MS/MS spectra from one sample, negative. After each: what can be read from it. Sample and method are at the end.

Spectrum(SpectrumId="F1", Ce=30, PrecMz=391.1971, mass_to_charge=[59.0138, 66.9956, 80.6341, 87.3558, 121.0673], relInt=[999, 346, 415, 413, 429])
Best ion formula, uncertain: C18H31O9-. This scan alone may not settle the call. tR 3.0 min.

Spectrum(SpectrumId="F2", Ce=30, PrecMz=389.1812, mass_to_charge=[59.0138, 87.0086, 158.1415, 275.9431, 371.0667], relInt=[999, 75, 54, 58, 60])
Best ion formula, uncertain: C18H29O9-. Estimated probability 0.81. The spectrum may be mixed. tR 3.0 min.
Peak assignments: 59.0138 C2H3O2- | 87.0086 C3H3O3-

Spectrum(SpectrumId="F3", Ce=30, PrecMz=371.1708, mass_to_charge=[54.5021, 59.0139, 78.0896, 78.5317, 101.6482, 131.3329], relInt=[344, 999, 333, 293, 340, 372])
The ion is C18H27O8-. This scan alone may not settle the call. Some main peaks are unassigned, so the spectrum may be mixed. The spectrum may be mixed. tR 3.0 min.

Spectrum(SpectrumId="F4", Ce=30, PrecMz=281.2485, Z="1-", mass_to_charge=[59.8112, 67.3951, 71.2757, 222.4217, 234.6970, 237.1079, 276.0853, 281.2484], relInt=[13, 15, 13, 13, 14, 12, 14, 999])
Best ion formula, uncertain: C18H33O2-. This scan alone may not settle the call. tR 3.0 min.

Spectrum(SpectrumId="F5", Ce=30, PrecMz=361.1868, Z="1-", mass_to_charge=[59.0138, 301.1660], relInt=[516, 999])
The ion is C17H29O8-. This scan alone may not settle the call. Estimated probability 0.93. tR 3.0 min.
Peak assignments: 59.0138 C2H3O2- | 301.1660 C15H25O6- (loss of C2H4O2)

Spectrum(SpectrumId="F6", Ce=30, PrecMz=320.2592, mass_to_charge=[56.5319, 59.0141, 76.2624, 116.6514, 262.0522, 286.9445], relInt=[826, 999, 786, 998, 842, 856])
The ion is C20H34NO2-. Another ion of the same compound would help confirm this. Some main peaks are unassigned, so the spectrum may be mixed. tR 3.0 min.

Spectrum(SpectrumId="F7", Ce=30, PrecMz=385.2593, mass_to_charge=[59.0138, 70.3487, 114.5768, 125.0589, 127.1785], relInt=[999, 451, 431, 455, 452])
The ion is C21H37O6-. This scan alone may not settle the call. Some main peaks are unassigned, so the spectrum may be mixed. The spectrum may be mixed. tR 3.0 min.

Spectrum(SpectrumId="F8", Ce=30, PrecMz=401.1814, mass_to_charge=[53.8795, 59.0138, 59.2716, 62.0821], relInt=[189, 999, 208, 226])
The ion is C19H29O9-. This scan alone may not settle the call. Estimated probability 0.96. The spectrum may be mixed. tR 3.0 min.
Peak assignments: 59.0138 C2H3O2-

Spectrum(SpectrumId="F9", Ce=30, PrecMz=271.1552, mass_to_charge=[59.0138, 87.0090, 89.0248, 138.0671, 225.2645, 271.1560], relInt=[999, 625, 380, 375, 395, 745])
Best ion formula, uncertain: C14H23O5-. This scan alone may not settle the call. Estimated probability 0.84. The spectrum may be mixed. tR 3.0 min.
Peak assignments: 59.0138 C2H3O2- | 87.0090 C3H3O3- | 89.0248 C3H5O3- | 271.1560 precursor

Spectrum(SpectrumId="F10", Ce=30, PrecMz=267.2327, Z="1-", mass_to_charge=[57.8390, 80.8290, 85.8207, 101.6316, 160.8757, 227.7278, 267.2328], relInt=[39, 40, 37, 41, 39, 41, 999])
Best ion formula, uncertain: C17H31O2-. This scan alone may not settle the call. tR 3.0 min.

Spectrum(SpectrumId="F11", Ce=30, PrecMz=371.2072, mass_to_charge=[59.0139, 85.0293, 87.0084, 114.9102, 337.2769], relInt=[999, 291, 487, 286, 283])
The ion is C19H31O7-. This scan alone may not settle the call. Estimated probability 0.91. The spectrum may be mixed. tR 3.0 min.
Peak assignments: 59.0139 C2H3O2- | 85.0293 C4H5O2- | 87.0084 C3H3O3-

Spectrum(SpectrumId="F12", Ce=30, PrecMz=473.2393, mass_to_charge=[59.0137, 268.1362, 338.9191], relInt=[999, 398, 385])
Best ion formula, uncertain: C23H37O10-. This scan alone may not settle the call. Estimated probability 0.71. The spectrum may be mixed. tR 3.0 min.
Peak assignments: 59.0137 C2H3O2-

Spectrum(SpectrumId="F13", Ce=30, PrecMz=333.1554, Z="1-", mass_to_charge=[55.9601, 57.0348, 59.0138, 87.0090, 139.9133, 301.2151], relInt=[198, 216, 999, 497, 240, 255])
Best ion formula, uncertain: C15H25O8-. This scan alone may not settle the call. Estimated probability 0.90. tR 3.0 min.
Peak assignments: 57.0348 C3H5O- | 59.0138 C2H3O2- | 87.0090 C3H3O3-

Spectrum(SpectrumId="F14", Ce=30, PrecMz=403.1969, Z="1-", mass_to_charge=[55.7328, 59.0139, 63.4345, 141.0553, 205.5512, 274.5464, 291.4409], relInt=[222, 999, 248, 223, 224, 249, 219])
The ion is C19H31O9-. This scan alone may not settle the call. Estimated probability 0.98. The spectrum may be mixed. tR 3.0 min.
Peak assignments: 59.0139 C2H3O2- | 141.0553 C7H9O3-

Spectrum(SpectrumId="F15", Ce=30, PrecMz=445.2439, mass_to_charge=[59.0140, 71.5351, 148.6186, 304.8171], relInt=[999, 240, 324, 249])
Best ion formula, uncertain: C22H37O9-. This scan alone may not settle the call. Estimated probability 0.71. The spectrum may be mixed. tR 3.0 min.
Peak assignments: 59.0140 C2H3O2-

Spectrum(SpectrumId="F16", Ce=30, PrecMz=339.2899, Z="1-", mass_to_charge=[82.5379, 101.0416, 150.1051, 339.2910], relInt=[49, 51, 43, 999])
The ion is C21H39O3-. This scan alone may not settle the call. tR 3.0 min.

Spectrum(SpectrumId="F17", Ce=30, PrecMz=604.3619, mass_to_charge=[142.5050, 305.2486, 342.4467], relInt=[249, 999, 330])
Likely formula C28H52NO7P ([M+CH3COO]-, ion C30H55NO9P-). Class: Glycerophospholipids. This scan alone may not settle the call. Estimated probability 0.81. tR 3.0 min.
Peak assignments: 305.2486 C20H33O2-

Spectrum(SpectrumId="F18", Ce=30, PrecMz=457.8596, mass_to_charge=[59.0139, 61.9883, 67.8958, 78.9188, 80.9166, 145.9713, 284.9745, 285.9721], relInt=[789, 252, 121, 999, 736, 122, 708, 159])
Likely inorganic or metal-containing ion. Estimated probability 0.80. The spectrum may be mixed. tR 3.0 min.

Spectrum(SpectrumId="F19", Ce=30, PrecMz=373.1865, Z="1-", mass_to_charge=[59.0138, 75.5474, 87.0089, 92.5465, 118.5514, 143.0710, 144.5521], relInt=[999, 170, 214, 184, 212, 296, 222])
The ion is C18H29O8-. Estimated probability 0.98. tR 3.0 min.
Peak assignments: 59.0138 C2H3O2- | 87.0089 C3H3O3- | 143.0710 C7H11O3-

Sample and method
Source: Caenorhabditis elegans
Mass spectrometer: Thermo Orbitrap ID-X Tribrid
Preparation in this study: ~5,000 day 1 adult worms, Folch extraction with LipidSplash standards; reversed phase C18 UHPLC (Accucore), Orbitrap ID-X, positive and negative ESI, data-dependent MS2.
Sample: medium: NGM plates with OP50, 51 mM NaCl; method: negative mode lipidomics, C18; material: whole worms (day 1 adults); genotype: wild type; time: day 1 adult
Data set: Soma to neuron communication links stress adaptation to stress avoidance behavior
